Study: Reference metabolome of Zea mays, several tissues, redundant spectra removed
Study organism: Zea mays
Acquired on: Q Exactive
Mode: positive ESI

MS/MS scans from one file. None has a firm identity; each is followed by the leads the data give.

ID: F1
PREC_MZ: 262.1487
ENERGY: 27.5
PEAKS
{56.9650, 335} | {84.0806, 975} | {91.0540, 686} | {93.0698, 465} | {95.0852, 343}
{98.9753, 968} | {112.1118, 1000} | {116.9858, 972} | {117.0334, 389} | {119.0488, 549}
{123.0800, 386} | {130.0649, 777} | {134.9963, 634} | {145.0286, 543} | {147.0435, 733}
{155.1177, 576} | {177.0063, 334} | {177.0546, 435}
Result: Small ions: 112.1118 C7H14N+, 95.0852 C7H11+, 84.0806 C5H10N+. Often a marker: 84.0806 (lysine or pipecolate immonium); isomers are possible.

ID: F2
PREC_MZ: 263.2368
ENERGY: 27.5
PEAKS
{55.0545, 174} [C4H7+] | {57.0701, 146} [C4H9+] | {67.0543, 1000} [C5H7+] | {69.0699, 148} [C5H9+] | {79.0540, 247} [C6H7+]
{81.0698, 997} [C6H9+] | {83.0853, 96} [C6H11+] | {91.0541, 195} [C7H7+] | {93.0697, 304} [C7H9+] | {95.0854, 827} [C7H11+]
{105.0696, 129} [C8H9+] | {107.0852, 128} [C8H11+] | {109.1010, 376} [C8H13+] | {121.1011, 103} [C9H13+] | {123.1168, 140} [C9H15+]
{133.1009, 120} [C10H13+] | {245.2258, 208} [C18H29+] | {263.2367, 344} [C18H31O+ precursor]
Result: Composition C18H31O+; not identified further. Class: Fatty Acyls. Confidence 1.00.

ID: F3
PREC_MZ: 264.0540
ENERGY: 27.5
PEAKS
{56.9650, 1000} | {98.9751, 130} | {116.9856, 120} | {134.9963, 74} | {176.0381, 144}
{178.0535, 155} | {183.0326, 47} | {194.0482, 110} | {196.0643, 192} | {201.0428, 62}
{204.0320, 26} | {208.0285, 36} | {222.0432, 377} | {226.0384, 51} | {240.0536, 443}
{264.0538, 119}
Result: Probably not a sample metabolite as such: calcium adduct ion, CaC11H14NO4+. Confidence 0.88.
